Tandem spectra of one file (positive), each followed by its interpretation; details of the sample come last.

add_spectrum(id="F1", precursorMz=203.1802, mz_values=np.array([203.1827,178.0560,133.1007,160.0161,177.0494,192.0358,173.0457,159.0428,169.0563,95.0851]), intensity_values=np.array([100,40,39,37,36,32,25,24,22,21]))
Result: By mass alone: 133.1007 C10H13+, 95.0851 C7H11+. RT 8.3 min.

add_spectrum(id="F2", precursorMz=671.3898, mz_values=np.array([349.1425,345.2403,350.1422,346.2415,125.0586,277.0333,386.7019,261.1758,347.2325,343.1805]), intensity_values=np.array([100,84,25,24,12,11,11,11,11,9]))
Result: Tentatively COc1ccc(C23CCC(CN(C(=O)C4CCC(OC(=O)N5CC(O)C5)CC4)c4cc(-c5cnn(C(C)C)c5)ccn4)(CC2)CC3)nc1C or a related isomer (C38H50N6O5, [M+H]+). This scan alone may not settle the call. Estimated probability 0.51. RT 8.3 min.
Fragment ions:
125.0586: C5H7N3O+•
277.0333: C9H5N6O5+
343.1805: C23H23N2O+
347.2325: C20H31N2O3+

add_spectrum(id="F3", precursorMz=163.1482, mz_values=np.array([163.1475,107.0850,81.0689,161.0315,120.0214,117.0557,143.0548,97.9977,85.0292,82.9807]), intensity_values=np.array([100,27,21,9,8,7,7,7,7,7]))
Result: Best ion formula, uncertain: C12H19+. RT 8.4 min.

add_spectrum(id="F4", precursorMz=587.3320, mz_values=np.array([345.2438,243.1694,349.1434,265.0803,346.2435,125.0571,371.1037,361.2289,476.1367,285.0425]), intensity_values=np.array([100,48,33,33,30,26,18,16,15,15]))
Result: No annotation. RT 8.4 min.

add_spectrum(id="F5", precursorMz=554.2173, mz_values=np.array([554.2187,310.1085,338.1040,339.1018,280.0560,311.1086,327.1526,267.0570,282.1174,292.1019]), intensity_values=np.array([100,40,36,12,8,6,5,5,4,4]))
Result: No confident match or formula. RT 8.5 min.

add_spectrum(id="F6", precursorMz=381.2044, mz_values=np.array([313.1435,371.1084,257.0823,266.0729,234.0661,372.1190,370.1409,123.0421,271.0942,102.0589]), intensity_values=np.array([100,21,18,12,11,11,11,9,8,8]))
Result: Best ion formula, uncertain: C22H30NaO4+. RT 8.5 min.

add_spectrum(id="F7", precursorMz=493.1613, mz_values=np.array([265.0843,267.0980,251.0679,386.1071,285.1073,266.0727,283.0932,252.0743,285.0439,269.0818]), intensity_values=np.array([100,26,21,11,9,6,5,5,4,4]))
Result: C29H26NaO6+; most likely C29H26O6 as [M+Na]+. No structure assigned. This scan alone may not settle the call. Estimated probability 0.77. RT 8.6 min.
Fragment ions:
251.0679: C14H12NaO3+
265.0843: C15H14NaO3+
269.0818: C16H13O4+
283.0932: C15H16NaO4+

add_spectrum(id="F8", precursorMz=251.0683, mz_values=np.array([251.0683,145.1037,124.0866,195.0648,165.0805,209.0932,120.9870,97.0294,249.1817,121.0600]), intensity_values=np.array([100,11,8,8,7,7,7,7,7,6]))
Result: Best ion formula, uncertain: C14H12NaO3+. This scan alone may not settle the call. RT 8.6 min.

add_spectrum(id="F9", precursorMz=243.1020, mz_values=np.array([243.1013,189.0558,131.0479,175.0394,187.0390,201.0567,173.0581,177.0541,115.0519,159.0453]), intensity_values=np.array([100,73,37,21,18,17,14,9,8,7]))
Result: Ion formula C15H15O3+; adduct and structure open. This scan alone may not settle the call. Estimated probability 0.98. RT 8.6 min.
Fragment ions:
175.0394: C10H7O3+ (loss of C5H8)
177.0541: C10H9O3+ (loss of C5H6)
187.0390: C11H7O3+ (loss of C4H8)
189.0558: C11H9O3+ (loss of C4H6)
243.1013: C15H15O3+ (precursor)

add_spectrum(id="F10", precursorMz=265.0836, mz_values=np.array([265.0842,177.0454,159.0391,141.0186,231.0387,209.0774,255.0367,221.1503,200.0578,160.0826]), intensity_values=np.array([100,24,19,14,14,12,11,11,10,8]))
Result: Ion formula C15H14NaO3+; adduct and structure open. Another ion of the same compound would help confirm this. Some main peaks are unassigned, so the spectrum may be mixed. RT 8.7 min.

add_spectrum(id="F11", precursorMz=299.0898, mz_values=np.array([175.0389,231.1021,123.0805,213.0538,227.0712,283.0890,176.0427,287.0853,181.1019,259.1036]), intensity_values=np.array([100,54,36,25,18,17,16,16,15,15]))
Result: Best ion formula, uncertain: C15H16NaO5+. This scan alone may not settle the call. Estimated probability 0.72. RT 8.7 min.
Fragment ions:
123.0805: C8H11O+ (loss of C7H5NaO4)
175.0389: C10H7O3+ (loss of C5H9NaO2)
181.1019: C14H13+ (loss of CH3NaO5)
213.0538: C13H9O3+ (loss of C2H7NaO2)
227.0712: C14H11O3+ (loss of CH5NaO2)
231.1021: C14H15O3+ (loss of CHNaO2)

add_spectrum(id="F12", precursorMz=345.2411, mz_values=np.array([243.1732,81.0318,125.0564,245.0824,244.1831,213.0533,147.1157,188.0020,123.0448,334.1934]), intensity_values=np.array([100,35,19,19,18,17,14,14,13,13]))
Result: Best ion formula, uncertain: C20H34NaO3+. This scan alone may not settle the call. RT 8.8 min.

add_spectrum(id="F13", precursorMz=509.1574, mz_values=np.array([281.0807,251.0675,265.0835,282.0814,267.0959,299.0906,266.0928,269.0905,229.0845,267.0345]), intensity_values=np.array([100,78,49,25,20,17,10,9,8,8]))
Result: Reads as metal adduct ion. Estimated probability 0.57. RT 8.8 min.

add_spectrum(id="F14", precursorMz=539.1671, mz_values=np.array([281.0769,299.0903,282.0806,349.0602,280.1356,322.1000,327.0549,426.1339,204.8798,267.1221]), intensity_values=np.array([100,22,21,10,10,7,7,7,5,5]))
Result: Ion formula C30H28NaO8+; adduct and structure open. RT 8.8 min.

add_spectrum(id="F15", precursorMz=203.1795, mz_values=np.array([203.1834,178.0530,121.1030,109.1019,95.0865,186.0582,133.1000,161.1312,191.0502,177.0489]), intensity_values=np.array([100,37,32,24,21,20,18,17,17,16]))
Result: By mass alone: 109.1019 C8H13+, 95.0865 C7H11+. RT 8.8 min.

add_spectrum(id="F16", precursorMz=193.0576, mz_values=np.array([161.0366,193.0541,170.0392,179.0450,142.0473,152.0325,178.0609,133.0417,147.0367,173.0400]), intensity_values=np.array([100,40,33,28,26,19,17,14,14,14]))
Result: Unknown. RT 8.9 min.

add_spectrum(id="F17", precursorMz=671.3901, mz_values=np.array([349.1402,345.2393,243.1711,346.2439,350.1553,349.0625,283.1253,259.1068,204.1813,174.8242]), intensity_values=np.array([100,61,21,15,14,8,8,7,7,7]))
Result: C38H51N6O5+; most likely C38H50N6O5 as [M+H]+. No structure assigned. This scan alone may not settle the call. Estimated probability 0.73. RT 8.9 min.
Fragment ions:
204.1813: C8H22N5O+
243.1711: C12H23N2O3+
349.1402: C18H17N6O2+
350.1553: C25H20NO+

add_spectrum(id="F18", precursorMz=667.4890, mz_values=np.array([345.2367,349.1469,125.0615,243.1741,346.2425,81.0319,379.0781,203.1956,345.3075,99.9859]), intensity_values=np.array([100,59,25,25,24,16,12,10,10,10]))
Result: No annotation. RT 8.9 min.

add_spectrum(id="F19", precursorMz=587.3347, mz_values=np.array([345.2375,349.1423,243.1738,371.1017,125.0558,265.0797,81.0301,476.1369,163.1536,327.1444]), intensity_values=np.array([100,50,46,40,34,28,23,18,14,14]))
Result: Unknown. RT 8.9 min.

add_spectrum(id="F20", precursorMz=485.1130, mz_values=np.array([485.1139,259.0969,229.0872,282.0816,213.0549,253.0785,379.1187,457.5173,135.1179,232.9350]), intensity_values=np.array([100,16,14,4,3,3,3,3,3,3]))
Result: Best ion formula, uncertain: C23H21F3N2NaO3S+. Another ion of the same compound would help confirm this. Estimated probability 0.59. RT 9.0 min.
Fragment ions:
379.1187: C20H21F2O3S+ (loss of C3FN2Na)
485.1139: C23H21F3N2NaO3S+ (precursor)

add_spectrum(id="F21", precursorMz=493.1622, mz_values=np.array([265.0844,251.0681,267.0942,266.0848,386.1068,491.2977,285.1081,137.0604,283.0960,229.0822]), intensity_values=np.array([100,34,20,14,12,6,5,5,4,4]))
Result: C29H26NaO6+; most likely C29H26O6 as [M+Na]+. No structure assigned. This scan alone may not settle the call. Estimated probability 0.77. RT 9.1 min.
Fragment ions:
137.0604: C8H9O2+
251.0681: C14H12NaO3+
265.0844: C15H14NaO3+

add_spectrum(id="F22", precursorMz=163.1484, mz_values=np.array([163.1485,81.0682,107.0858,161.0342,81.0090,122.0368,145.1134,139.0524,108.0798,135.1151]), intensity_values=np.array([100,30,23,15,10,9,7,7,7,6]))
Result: Ion formula C12H19+; adduct and structure open. This scan alone may not settle the call. RT 9.1 min.

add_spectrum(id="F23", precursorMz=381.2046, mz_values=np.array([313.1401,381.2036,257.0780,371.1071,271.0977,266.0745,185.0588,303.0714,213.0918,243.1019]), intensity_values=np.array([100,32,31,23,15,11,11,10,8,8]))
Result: Best ion formula, uncertain: C24H29O4+. This scan alone may not settle the call. Some main peaks are unassigned, so the spectrum may be mixed. RT 9.2 min.

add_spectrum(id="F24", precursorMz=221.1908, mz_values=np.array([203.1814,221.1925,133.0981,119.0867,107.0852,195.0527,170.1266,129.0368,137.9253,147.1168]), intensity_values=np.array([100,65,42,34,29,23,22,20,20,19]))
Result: Losses from the precursor: H2O to 203.1814. By mass alone: 147.1168 C11H15+, 107.0852 C8H11+. RT 9.3 min.

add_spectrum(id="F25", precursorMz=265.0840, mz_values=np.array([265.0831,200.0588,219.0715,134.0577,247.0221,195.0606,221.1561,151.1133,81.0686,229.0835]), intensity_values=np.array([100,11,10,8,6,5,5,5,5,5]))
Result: Ion formula C15H14NaO3+; adduct and structure open. Another ion of the same compound would help confirm this. RT 9.3 min.

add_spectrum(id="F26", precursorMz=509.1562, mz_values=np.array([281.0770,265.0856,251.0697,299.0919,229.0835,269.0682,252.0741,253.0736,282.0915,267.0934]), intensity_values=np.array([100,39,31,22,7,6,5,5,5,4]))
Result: Reads as metal adduct ion. Estimated probability 0.57. RT 9.3 min.

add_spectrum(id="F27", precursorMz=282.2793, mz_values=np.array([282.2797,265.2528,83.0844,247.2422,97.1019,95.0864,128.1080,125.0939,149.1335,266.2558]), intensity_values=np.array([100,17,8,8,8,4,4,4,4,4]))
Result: Likely the lipid FA 18:1 amide (C18H35NO, [M+H]+). Estimated probability 0.74. RT 9.3 min.
Fragment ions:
95.0864: C7H11+ (loss of C11H25NO)
97.1019: C7H13+ (loss of C11H23NO)
128.1080: C7H14NO+ (loss of C11H22)
149.1335: C11H17+ (loss of C7H19NO)
247.2422: C18H31+ (loss of H2O + NH3)
265.2528: C18H33O+ (loss of NH3)
282.2797: C18H36NO+ (precursor)

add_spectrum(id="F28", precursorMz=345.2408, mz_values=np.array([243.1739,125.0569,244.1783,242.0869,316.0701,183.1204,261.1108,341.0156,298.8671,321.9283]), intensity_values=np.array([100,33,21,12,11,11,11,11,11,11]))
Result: Best ion formula, uncertain: C20H34NaO3+. This scan alone may not settle the call. Estimated probability 0.77. RT 9.4 min.
Fragment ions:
125.0569: C5H10NaO2+
243.1739: C17H23O+ (loss of C3H11NaO2)

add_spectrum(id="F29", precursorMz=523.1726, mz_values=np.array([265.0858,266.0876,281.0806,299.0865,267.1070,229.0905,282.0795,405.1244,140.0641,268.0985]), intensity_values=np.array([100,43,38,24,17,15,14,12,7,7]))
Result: No confident match or formula. RT 9.4 min.

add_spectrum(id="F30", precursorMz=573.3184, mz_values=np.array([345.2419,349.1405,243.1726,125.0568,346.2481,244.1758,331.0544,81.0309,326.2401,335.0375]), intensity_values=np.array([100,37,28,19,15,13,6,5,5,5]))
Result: Best ion formula, uncertain: C34H46NaO6+. Estimated probability 0.57. RT 9.4 min.
Fragment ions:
81.0309: C3H6NaO+
125.0568: C5H10NaO2+
243.1726: C15H24NaO+
349.1405: C20H22NaO4+

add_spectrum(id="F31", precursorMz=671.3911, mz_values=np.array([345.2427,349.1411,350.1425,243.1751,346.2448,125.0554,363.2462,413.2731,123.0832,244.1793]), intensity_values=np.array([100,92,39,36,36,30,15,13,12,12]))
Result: Best ion formula, uncertain: C38H51N6O5+. Estimated probability 0.63. RT 9.4 min.
Fragment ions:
125.0554: C2H9N2O4+
243.1751: C17H23O+
345.2427: C22H33O3+
349.1411: C18H17N6O2+
413.2731: C29H35NO+•

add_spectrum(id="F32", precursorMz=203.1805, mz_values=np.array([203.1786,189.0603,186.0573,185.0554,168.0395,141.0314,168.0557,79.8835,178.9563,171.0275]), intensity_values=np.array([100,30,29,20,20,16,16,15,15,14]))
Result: Best ion formula, uncertain: C15H23+. This scan alone may not settle the call. Some main peaks are unassigned, so the spectrum may be mixed. RT 9.4 min.

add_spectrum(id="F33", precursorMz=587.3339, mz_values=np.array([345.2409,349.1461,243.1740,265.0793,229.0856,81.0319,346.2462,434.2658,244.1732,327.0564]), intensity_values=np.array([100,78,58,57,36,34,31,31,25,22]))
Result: No confident match or formula. RT 9.5 min.

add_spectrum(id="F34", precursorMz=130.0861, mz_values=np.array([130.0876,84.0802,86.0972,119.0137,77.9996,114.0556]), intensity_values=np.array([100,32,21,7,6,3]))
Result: C6H12NO2+; most likely C6H11NO2 as [M+H]+. No structure assigned. Estimated probability 0.78. RT 9.5 min.
Ranked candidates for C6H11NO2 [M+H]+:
Pipecolic acid, O=C(O)C1CCCCN1: 0.09
2,2,4-trimethyl-1,3-oxazolidin-5-one, CC1NC(C)(C)OC1=O: 0.03
cycloleucine, NC1(C(=O)O)CCCC1: 0.03
something else: 0.85
Fragment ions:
84.0802: C5H10N+ (loss of CH2O2)
86.0972: C5H12N+ (loss of CO2)
114.0556: C5H8NO2+ (loss of CH4)
130.0876: C6H12NO2+ (precursor)

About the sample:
Instrument: maXis 4G
Study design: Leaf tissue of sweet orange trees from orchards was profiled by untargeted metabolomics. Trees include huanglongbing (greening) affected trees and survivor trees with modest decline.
Run type: blank
Method: maXis 4G LC-MS
Title: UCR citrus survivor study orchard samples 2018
